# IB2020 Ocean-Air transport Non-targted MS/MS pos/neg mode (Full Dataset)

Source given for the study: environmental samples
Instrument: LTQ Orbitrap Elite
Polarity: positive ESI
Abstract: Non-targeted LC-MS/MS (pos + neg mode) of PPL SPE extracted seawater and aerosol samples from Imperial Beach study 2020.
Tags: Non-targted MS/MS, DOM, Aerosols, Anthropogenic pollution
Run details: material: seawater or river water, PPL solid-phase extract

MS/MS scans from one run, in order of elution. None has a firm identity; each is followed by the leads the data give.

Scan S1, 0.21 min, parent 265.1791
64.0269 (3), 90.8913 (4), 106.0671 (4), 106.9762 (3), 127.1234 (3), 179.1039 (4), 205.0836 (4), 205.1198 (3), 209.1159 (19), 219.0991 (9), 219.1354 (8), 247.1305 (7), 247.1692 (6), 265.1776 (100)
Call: Ion formula C16H25O3+; adduct and structure open.

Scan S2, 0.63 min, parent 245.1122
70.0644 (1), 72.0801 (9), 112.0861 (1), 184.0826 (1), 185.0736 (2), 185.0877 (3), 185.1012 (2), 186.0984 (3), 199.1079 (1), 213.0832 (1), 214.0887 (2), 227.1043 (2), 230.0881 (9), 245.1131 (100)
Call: Small ions: 112.0861 C5H10N3+, 72.0801 C4H10N+, 70.0644 C4H8N+. Commonly read as 70.0644 (proline immonium), though other structures fit. No formula scored well. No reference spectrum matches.

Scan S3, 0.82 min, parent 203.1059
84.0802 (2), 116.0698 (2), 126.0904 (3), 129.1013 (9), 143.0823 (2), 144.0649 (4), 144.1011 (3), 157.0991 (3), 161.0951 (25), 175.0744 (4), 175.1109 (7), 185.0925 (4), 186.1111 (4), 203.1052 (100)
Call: Mass differences fit CO to 175.1109, C2H4 to 175.0744, C2H2O to 161.0951, CH2O2 to 157.0991. Small ions: 129.1013 C6H13N2O+, 126.0904 C7H12NO+, 84.0802 C5H10N+. No formula scored well. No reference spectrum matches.

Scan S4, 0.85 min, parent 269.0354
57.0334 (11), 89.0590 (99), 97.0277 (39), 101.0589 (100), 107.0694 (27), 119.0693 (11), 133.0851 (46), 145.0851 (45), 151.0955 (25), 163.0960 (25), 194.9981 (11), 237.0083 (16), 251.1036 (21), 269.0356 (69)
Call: Mass differences fit CH4O to 237.0083. Small ions: 89.0590 C4H9O2+, 57.0334 C3H5O+. Commonly read as 89.0590 (polyethylene glycol unit), though other structures fit. No formula scored well. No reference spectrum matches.

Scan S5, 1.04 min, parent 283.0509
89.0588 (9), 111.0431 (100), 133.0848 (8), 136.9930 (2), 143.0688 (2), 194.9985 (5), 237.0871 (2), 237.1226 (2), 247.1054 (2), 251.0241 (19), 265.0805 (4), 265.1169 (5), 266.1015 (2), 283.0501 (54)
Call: Mass differences fit CH4O to 251.0241. Formula candidates: C17H12ClO2+ (52% of fragment height); C16H12O3P+ (55% of fragment height). Assuming C17H12ClO2+: main product ions: 251.0241 C16H8ClO+, 111.0431 C6H7O2+. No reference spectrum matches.

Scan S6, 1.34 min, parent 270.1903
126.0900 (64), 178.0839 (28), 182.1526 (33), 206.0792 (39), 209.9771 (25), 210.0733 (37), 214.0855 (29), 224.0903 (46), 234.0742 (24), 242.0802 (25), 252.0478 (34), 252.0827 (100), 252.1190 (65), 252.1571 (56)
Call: No formula scored well. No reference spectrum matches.

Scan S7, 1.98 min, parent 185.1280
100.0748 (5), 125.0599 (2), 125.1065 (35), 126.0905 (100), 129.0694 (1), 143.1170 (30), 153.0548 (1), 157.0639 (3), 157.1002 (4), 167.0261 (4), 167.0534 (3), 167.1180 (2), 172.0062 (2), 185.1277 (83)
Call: Likely N-[3-(2-oxopyrrolidin-1-yl)propyl]acetamide, CC(=O)NCCCN1CCCC1=O (C9H16N2O2, [M+H]+). Likely class: Pyrrolidines.
Candidates for C9H16N2O2 [M+H]+, with the chance of each: 72% N-[3-(2-oxopyrrolidin-1-yl)propyl]acetamide, CC(=O)NCCCN1CCCC1=O; 28% not listed
Peak formulas, by exact mass: m/z 185.1277 precursor; m/z 143.1170 C7H15N2O+ (loss of C2H2O); m/z 126.0905 C7H12NO+ (loss of C2H5NO); m/z 125.1065 C7H13N2+ (loss of C2H4O2); m/z 100.0748 C5H10NO+ (loss of C4H7NO)

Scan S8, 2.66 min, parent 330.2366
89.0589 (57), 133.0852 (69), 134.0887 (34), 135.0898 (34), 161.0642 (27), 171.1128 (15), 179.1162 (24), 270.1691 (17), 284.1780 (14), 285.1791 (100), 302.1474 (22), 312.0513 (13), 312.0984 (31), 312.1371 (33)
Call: Small ions: 133.0852 C6H13O3+, 89.0589 C4H9O2+. Commonly read as 133.0852 (polyethylene glycol unit), 89.0589 (polyethylene glycol unit), though other structures fit. No formula scored well. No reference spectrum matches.

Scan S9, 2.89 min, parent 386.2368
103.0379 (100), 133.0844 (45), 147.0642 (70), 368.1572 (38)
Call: Best ion formula, uncertain: C16H36NO9+.
Peak formulas, by exact mass: m/z 147.0642 C6H11O4+; m/z 133.0844 C6H13O3+; m/z 103.0379 C4H7O3+

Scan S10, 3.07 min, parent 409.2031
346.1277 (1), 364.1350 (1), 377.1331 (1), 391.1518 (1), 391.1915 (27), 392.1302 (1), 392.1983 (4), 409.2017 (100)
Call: Mass differences fit H2O to 391.1915. Formula candidates: C23H26FN4O2+ (62% of fragment height); C16H34NaO10+ (62% of fragment height); C25H30ClN2O+ (62% of fragment height). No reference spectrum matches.

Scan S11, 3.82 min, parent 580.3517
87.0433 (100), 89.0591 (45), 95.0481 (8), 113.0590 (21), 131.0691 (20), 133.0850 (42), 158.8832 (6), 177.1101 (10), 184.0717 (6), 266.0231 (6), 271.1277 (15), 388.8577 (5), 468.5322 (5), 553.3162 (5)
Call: Best ion formula, uncertain: C24H54NO14+. Likely class: Organooxygen compounds.
Candidates for C24H50O14 [M+NH4]+, with the chance of each: 20% OCCOCCOCCOCCOCCOCCOCCOCCOCCOCCOCCOCCOO; 4% OCCOCCOCCOCCOCCOCCOOCCOCCOCCOCCOCCOCCO; 76% not listed
Peak formulas, by exact mass: m/z 177.1101 C8H17O4+; m/z 133.0850 C6H13O3+; m/z 131.0691 C6H11O3+; m/z 113.0590 C6H9O2+; m/z 95.0481 C6H7O+; m/z 89.0591 C4H9O2+; m/z 87.0433 C4H7O2+

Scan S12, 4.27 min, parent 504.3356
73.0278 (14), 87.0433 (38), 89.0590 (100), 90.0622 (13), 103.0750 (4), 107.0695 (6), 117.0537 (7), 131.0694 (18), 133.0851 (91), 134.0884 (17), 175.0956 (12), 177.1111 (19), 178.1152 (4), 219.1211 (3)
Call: Likely formula C22H46O11 ([M+NH4]+, ion C22H50NO11+). Likely class: Organooxygen compounds.
Candidates for C22H46O11 [M+NH4]+, with the chance of each: 10% CCOCCOCCOCCOCCOCCOCCOCCOCCOCCOCCO; 7% OCCOCCOCCOCCOCCCCOCCOCCOCCOCCOCCO; 83% not listed
Peak formulas, by exact mass: m/z 177.1111 C8H17O4+; m/z 175.0956 C8H15O4+; m/z 133.0851 C6H13O3+; m/z 131.0694 C6H11O3+; m/z 117.0537 C5H9O3+; m/z 107.0695 C4H11O3+; m/z 89.0590 C4H9O2+; m/z 87.0433 C4H7O2+; m/z 73.0278 C3H5O2+

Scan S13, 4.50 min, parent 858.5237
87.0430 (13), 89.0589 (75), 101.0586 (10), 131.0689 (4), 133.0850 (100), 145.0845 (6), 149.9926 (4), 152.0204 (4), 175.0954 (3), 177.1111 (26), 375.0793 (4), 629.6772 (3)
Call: Best ion formula, uncertain: C37H80NO20+.
Peak formulas, by exact mass: m/z 177.1111 C8H17O4+; m/z 145.0845 C7H13O3+; m/z 133.0850 C6H13O3+; m/z 101.0586 C5H9O2+; m/z 89.0589 C4H9O2+; m/z 87.0430 C4H7O2+

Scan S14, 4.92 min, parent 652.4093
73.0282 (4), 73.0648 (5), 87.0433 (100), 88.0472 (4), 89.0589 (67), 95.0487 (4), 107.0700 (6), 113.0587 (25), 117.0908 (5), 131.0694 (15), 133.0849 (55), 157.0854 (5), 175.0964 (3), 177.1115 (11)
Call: [M+NH4]+ of C28H58O15; best candidate, uncertain: HO-PEG14-OH, OCCOCCOCCOCCOCCOCCOCCOCCOCCOCCOCCOCCOCCOCCO. Likely class: Organooxygen compounds.
Candidates for C28H58O15 [M+NH4]+, with the chance of each: 68% HO-PEG14-OH, OCCOCCOCCOCCOCCOCCOCCOCCOCCOCCOCCOCCOCCOCCO; 32% not listed
Peak formulas, by exact mass: m/z 177.1115 C8H17O4+; m/z 157.0854 C8H13O3+; m/z 133.0849 C6H13O3+; m/z 131.0694 C6H11O3+; m/z 117.0908 C6H13O2+; m/z 113.0587 C6H9O2+; m/z 107.0700 C4H11O3+; m/z 89.0589 C4H9O2+; m/z 87.0433 C4H7O2+; m/z 73.0648 C4H9O+; m/z 73.0282 C3H5O2+

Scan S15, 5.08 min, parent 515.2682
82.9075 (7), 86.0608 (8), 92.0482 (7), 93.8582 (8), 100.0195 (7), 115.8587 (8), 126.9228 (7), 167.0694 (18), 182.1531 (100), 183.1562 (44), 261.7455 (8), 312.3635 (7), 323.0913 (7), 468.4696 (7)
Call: Best ion formula, uncertain: C22H43O13+. A better scan would help confirm this.

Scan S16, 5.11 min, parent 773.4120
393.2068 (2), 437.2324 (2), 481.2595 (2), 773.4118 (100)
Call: Likely formula C33H66O18 ([M+Na]+, ion C33H66NaO18+). Likely class: Carboxylic acids and derivatives.
Candidates for C33H66O18 [M+Na]+, with the chance of each: 23% COC(=O)COCCOCCOCCOCCOCCOCCOCCOCCOCCOCCOCCOCCOCCOCCOCCO; 19% O=C(O)CCOCCOCCOCCOCCOCCOCCOCCOCCOCCOCCOCCOCCOCCOCCOCCO; 58% not listed
Peak formulas, by exact mass: m/z 773.4118 precursor; m/z 437.2324 C18H38NaO10+; m/z 393.2068 C16H34NaO9+

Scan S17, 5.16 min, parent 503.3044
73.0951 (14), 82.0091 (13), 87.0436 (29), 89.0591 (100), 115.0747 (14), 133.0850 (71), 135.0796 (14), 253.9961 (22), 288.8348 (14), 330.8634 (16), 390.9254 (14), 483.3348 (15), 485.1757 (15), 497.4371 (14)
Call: Likely undecaethylene glycol, OCCOCCOCCOCCOCCOCCOCCOCCOCCOCCOCCO (C22H46O12, [M+H]+). Likely class: Organooxygen compounds.
Candidates for C22H46O12 [M+H]+, with the chance of each: 83% undecaethylene glycol, OCCOCCOCCOCCOCCOCCOCCOCCOCCOCCOCCO; 17% not listed
Peak formulas, by exact mass: m/z 135.0796 C9H11O+; m/z 133.0850 C6H13O3+; m/z 115.0747 C6H11O2+; m/z 89.0591 C4H9O2+; m/z 87.0436 C4H7O2+

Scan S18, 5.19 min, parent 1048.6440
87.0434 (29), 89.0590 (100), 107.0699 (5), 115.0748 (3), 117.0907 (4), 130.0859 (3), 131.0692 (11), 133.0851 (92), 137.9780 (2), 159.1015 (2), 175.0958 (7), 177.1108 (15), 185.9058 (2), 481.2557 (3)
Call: [M+NH4]+ of C46H94O24; best candidate, uncertain: OCCOCCOCCOCCOCCOCCOCCOCCOCCOCCOCCOCCOCCOCCOCCOCCOCCOCCOCCOCCOCCOCCOCCO.
Candidates for C46H94O24 [M+NH4]+, with the chance of each: 66% OCCOCCOCCOCCOCCOCCOCCOCCOCCOCCOCCOCCOCCOCCOCCOCCOCCOCCOCCOCCOCCOCCOCCO; 34% not listed
Peak formulas, by exact mass: m/z 177.1108 C8H17O4+; m/z 175.0958 C8H15O4+; m/z 133.0851 C6H13O3+; m/z 131.0692 C6H11O3+; m/z 107.0699 C4H11O3+; m/z 89.0590 C4H9O2+; m/z 87.0434 C4H7O2+

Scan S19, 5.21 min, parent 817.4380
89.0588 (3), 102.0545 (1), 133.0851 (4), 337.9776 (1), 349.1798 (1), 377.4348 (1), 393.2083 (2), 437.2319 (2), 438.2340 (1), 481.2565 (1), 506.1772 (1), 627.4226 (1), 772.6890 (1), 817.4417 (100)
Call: Small ions: 133.0851 C6H13O3+, 102.0545 C4H8NO2+, 89.0588 C4H9O2+. Commonly read as 133.0851 (polyethylene glycol unit), 89.0588 (polyethylene glycol unit), though other structures fit. No formula scored well. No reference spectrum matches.

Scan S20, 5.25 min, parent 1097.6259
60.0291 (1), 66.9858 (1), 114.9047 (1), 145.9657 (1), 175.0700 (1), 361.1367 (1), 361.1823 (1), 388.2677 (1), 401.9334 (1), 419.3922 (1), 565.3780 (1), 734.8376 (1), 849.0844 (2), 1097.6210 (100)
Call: Best ion formula, uncertain: C48H98NaO25+. Another ion of the same compound would help confirm this.

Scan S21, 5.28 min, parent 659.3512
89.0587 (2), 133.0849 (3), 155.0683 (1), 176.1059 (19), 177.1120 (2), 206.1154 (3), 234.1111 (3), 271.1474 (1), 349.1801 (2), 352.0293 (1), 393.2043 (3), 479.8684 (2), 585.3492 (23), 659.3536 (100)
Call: Mass differences fit C2H2O3 to 585.3492. Small ions: 133.0849 C6H13O3+, 89.0587 C4H9O2+. No formula scored well. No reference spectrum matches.

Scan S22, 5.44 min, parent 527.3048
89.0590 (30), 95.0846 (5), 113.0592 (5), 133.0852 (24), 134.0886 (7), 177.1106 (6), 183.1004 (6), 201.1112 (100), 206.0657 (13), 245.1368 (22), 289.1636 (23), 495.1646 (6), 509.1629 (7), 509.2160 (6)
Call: [M+H]+ of C24H46O12; best candidate, uncertain: O=C(CCCCCCC(=O)OCCOCCOCCOCCO)OCCOCCOCCOCCO.
Candidates for C24H46O12 [M+H]+, with the chance of each: 69% O=C(CCCCCCC(=O)OCCOCCOCCOCCO)OCCOCCOCCOCCO; 31% not listed
Peak formulas, by exact mass: m/z 245.1368 C12H21O5+; m/z 201.1112 C10H17O4+; m/z 183.1004 C10H15O3+; m/z 177.1106 C8H17O4+; m/z 133.0852 C6H13O3+; m/z 113.0592 C6H9O2+; m/z 95.0846 C7H11+; m/z 89.0590 C4H9O2+

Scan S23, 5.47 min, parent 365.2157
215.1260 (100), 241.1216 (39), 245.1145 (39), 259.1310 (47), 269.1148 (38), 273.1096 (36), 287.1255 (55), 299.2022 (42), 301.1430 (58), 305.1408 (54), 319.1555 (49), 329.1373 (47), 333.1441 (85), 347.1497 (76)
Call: Likely formula C17H32O8 ([M+H]+, ion C17H33O8+).

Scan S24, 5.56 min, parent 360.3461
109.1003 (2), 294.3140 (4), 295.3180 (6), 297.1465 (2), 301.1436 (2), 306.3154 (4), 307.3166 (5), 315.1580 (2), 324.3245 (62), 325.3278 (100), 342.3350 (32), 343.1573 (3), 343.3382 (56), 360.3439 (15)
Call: Ion formula C21H46NO3+; adduct and structure open. A better scan would help confirm this.

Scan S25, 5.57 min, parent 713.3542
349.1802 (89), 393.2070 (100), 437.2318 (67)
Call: [M+Na]+ of C30H58O17; a weak lead is COC(=O)COCCOCCOCCOCCOCCOCCOCCOCCOCCOCCOCCOCCOCC(=O)OC or something close to it. Likely class: Carboxylic acids and derivatives. Another ion of the same compound would help confirm this.
Peak formulas, by exact mass: m/z 437.2318 C18H38NaO10+; m/z 393.2070 C16H34NaO9+; m/z 349.1802 C14H30NaO8+

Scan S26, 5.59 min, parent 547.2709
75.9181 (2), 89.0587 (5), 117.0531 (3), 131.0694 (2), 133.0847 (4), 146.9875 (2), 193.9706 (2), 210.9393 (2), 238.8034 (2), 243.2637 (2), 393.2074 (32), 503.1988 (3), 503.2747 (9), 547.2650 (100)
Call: Small ions: 133.0847 C6H13O3+, 89.0587 C4H9O2+. Commonly read as 89.0587 (polyethylene glycol unit), though other structures fit. No formula scored well. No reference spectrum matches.

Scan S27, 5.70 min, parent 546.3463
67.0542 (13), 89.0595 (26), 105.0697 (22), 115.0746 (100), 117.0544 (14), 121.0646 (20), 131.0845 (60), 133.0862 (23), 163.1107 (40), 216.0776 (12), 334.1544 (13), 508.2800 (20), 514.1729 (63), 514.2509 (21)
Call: Likely formula C24H48O12 ([M+NH4]+, ion C24H52NO12+). A better scan would help confirm this.
Candidates for C24H48O12 [M+NH4]+, with the chance of each: 30% CC(C)C(=O)OCCOCCOCCOCCOCCOCCOCCOCCOCCOCCO; 8% CCCC(=O)OCCOCCOCCOCCOCCOCCOCCOCCOCCOCCO (in silico); 4% C=COCCOCCOCCOCCOCCOCCOCCOCCOCCOCCOCCO; 58% not listed
Peak formulas, by exact mass: m/z 163.1107 C11H15O+; m/z 131.0845 C10H11+; m/z 121.0646 C8H9O+; m/z 117.0544 C5H9O3+; m/z 115.0746 C6H11O2+; m/z 105.0697 C8H9+; m/z 89.0595 C4H9O2+; m/z 67.0542 C5H7+

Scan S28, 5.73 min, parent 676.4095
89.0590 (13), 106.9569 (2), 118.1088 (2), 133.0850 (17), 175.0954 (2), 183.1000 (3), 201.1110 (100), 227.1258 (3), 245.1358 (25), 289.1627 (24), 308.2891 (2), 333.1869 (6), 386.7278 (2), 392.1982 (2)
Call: Likely formula C30H58O15 ([M+NH4]+, ion C30H62NO15+).
Candidates for C30H58O15 [M+NH4]+, with the chance of each: 7% O=C(O)CCCCCCC(=O)OCCOCCOCCOCCOCCOCCOCCOCCOCCOCCOCCO (in silico); 4% O=C(CCCCCCC(=O)OCCOCCOCCOCCOCCOCCO)OCCOCCOCCOCCOCCO (in silico); 89% not listed
Peak formulas, by exact mass: m/z 289.1627 C14H25O6+; m/z 245.1358 C12H21O5+; m/z 201.1110 C10H17O4+; m/z 133.0850 C6H13O3+; m/z 89.0590 C4H9O2+

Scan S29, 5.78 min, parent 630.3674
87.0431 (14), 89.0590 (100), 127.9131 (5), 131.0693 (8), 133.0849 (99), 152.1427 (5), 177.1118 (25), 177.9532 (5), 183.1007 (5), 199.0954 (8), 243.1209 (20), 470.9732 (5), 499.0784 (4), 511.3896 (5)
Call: Best ion formula, uncertain: C28H56NO14+.
Peak formulas, by exact mass: m/z 243.1209 C12H19O5+; m/z 199.0954 C10H15O4+; m/z 183.1007 C10H15O3+; m/z 177.1118 C8H17O4+; m/z 152.1427 C10H18N+; m/z 133.0849 C6H13O3+; m/z 131.0693 C6H11O3+; m/z 89.0590 C4H9O2+; m/z 87.0431 C4H7O2+
